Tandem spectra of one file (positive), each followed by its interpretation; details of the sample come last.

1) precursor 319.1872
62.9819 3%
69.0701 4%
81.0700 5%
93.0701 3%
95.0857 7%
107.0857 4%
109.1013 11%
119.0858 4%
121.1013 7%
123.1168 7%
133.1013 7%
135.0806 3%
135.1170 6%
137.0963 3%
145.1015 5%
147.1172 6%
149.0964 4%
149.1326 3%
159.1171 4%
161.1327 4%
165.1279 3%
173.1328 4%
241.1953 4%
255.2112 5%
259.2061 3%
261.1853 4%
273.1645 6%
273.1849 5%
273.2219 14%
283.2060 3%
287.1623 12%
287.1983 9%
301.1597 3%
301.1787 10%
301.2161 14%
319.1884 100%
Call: Best ion formula, uncertain: C17H28NaO4+. Another ion of the same compound would help confirm this. Confidence 0.67. Retention 19.0 min.

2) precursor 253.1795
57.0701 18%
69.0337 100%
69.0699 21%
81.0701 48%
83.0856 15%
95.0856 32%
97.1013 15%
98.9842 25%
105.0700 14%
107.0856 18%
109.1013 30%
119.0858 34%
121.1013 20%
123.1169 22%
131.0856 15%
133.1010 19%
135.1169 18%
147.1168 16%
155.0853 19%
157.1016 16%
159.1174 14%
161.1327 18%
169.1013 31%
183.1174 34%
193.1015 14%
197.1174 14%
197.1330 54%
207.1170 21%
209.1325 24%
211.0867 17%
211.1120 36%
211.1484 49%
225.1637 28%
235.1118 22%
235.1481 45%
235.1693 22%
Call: Likely formula C15H24O3 ([M+H]+, ion C15H25O3+). Confidence 0.76. Retention 19.0 min.

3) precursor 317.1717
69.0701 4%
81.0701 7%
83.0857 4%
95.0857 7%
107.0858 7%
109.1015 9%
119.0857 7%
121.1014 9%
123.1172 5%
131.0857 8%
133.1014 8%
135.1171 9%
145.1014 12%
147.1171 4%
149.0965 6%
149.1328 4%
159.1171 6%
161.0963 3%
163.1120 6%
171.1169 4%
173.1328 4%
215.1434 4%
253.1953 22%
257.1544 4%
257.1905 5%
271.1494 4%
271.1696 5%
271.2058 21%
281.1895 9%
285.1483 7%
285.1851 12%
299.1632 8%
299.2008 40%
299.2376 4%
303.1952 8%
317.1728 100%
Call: Best ion formula, uncertain: C17H26NaO4+. Confidence 0.59. Retention 19.0 min.

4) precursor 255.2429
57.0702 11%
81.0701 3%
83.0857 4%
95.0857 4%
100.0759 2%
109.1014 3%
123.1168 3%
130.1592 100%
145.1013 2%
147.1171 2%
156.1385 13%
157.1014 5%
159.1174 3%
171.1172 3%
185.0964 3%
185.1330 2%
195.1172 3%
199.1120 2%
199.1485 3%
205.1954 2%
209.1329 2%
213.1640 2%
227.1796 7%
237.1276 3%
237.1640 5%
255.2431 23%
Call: Likely formula C15H30N2O ([M+H]+, ion C15H31N2O+). Confidence 0.76. Retention 19.1 min.

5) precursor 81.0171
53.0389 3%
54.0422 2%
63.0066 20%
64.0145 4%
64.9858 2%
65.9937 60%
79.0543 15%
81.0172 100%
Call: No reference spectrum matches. No formula scored well. Losses from the precursor: H2O to 63.0066. Retention 19.1 min.

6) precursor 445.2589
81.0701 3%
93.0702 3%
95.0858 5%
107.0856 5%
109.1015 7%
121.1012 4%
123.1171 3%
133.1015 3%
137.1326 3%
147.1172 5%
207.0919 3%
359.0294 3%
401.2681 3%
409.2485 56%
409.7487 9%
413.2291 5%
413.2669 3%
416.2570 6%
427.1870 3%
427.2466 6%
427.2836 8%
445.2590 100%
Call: Fragments: 427.2466 C26H35O5+, 147.1172 C11H15+, 109.1015 C8H13+, 95.0858 C7H11+. Best ion formula, uncertain: C26H37O6+. Retention 19.2 min.

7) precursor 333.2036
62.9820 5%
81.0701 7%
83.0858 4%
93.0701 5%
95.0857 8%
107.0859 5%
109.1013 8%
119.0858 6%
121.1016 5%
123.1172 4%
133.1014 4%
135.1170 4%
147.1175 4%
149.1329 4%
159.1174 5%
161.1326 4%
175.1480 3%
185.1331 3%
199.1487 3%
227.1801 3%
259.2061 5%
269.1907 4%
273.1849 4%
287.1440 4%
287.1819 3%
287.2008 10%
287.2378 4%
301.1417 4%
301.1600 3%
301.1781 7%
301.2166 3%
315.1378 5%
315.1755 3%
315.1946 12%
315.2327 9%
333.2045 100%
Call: Best ion formula, uncertain: C18H30NaO4+. A better scan would help confirm this. Confidence 0.73. Retention 19.2 min.

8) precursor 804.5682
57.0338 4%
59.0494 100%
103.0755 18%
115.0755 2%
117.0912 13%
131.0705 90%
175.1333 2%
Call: Best ion formula, uncertain: C39H82NO15+. Confidence 0.69. Retention 19.2 min.
Ranked candidates for C39H78O15 [M+NH4]+: CC(O)COC(C)COC(C)COC(C)COC(C)COC(C)COC(C)COC(C)COC(C)COC(C)COC(C)COC(C)COC(C)C(=O)O (in silico), p=0.11 | CC(O)COC(C)COC(C)COC(C)COC(C)COC(C)COC(C)COC(C)COC(C)COC(C)COC(C)COC(C)COCCC(=O)O, p=0.06 | other, p=0.83

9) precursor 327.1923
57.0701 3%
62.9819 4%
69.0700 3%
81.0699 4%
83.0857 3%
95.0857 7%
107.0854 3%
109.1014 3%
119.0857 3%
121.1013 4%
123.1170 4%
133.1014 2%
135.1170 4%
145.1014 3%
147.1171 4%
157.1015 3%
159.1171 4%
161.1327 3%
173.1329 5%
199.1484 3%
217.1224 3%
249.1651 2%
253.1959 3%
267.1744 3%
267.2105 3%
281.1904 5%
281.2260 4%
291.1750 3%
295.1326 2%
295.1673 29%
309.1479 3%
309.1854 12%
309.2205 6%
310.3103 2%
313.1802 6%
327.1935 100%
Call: Best ion formula, uncertain: C19H28NaO3+. May be an in-source fragment. Confidence 0.85. Retention 19.3 min.

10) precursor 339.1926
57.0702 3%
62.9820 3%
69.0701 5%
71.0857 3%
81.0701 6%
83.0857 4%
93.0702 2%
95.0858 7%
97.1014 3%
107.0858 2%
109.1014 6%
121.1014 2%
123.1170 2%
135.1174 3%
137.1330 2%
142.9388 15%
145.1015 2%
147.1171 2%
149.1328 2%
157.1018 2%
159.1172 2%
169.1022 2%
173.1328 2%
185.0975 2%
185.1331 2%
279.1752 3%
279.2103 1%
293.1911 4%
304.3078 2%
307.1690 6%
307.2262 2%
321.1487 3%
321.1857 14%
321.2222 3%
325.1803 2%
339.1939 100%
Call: Main product ions: 109.1014 C8H13+, 97.1014 C7H13+, 95.0858 C7H11+, 83.0857 C6H11+, 81.0701 C6H9+, 69.0701 C5H9+. Likely formula C20H28O3 ([M+Na]+, ion C20H28NaO3+). Confidence 0.71. Retention 19.3 min.
Ranked candidates for C20H28O3 [M+Na]+: CC(C)(O)c1ccc2c(c1)CCC1C(C)(C(=O)O)CCCC21C, p=0.16 | Pisiferic acid, CC(C)c1cc2c(cc1O)C1(C(=O)O)CCCC(C)(C)C1CC2, p=0.12 | other, p=0.72

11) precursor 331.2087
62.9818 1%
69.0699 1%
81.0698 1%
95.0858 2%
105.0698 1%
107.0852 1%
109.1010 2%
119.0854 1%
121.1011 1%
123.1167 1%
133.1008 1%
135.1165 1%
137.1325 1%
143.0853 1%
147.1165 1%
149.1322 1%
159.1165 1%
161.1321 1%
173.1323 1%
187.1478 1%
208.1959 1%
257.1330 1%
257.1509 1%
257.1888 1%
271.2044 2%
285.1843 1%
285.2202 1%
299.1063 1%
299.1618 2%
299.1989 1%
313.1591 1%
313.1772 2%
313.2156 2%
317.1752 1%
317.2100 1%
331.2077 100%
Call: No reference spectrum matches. No formula scored well. Small ions: 135.1165 C10H15+, 123.1167 C9H15+, 109.1010 C8H13+, 95.0858 C7H11+, 81.0698 C6H9+. Retention 19.3 min.

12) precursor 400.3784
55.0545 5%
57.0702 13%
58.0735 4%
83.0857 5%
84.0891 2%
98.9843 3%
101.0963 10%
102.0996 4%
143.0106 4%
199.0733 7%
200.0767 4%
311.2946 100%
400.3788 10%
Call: [M]+ of C24H50NO3; a weak lead is 2-hydroxyethyl-dimethyl-(2-octadecanoyloxyethyl)azanium, CCCCCCCCCCCCCCCCCC(=O)OCC[N+](C)(C)CCO or something close to it. Confidence 0.52. Retention 19.3 min.
Ranked candidates for C24H50NO3 [M]+: 2-hydroxyethyl-dimethyl-(2-octadecanoyloxyethyl)azanium, CCCCCCCCCCCCCCCCCC(=O)OCC[N+](C)(C)CCO, p=0.52 | other, p=0.48

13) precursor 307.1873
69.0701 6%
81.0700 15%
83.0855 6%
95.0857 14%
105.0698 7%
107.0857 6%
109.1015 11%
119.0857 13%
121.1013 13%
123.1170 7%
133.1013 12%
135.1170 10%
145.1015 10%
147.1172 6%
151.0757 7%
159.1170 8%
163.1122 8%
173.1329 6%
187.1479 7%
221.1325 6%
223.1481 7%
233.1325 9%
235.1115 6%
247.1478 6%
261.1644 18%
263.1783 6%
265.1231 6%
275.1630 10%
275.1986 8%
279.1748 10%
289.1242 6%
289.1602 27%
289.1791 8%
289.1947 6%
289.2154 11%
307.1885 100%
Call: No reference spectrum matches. No formula scored well. Small ions: 135.1170 C10H15+, 121.1013 C9H13+, 109.1015 C8H13+, 95.0857 C7H11+, 81.0700 C6H9+. Retention 19.3 min.

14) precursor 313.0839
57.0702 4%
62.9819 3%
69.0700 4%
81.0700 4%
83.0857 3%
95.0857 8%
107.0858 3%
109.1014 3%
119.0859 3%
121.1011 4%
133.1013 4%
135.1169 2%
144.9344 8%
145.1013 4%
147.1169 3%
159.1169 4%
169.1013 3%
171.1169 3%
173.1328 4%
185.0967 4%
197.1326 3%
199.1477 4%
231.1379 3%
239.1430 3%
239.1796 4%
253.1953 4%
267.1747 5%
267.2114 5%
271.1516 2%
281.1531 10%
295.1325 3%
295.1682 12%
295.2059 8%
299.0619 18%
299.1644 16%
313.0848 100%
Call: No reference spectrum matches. No formula scored well. Small ions: 173.1328 C13H17+, 133.1013 C10H13+, 121.1011 C9H13+, 95.0857 C7H11+, 57.0702 C4H9+. Retention 19.3 min.

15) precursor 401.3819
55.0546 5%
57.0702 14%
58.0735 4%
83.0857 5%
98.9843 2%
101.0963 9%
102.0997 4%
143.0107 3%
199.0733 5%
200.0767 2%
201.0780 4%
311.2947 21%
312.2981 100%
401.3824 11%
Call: Composition C24H50NO3+; not identified further. What was isolated is the M+1 isotope of that ion. Retention 19.3 min.

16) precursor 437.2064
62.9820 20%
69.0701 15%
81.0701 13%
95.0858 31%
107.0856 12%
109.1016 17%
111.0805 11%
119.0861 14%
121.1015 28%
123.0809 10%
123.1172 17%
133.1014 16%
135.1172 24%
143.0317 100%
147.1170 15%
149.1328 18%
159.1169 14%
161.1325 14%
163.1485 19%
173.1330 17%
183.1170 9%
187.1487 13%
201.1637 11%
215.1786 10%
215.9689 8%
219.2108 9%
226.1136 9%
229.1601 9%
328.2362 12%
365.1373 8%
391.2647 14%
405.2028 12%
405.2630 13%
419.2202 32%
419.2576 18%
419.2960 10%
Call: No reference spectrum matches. No formula scored well. Small ions: 163.1485 C12H19+, 149.1328 C11H17+, 135.1172 C10H15+, 121.1015 C9H13+, 95.0858 C7H11+. Retention 19.3 min.

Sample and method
Acquired on: Q Exactive HF
Run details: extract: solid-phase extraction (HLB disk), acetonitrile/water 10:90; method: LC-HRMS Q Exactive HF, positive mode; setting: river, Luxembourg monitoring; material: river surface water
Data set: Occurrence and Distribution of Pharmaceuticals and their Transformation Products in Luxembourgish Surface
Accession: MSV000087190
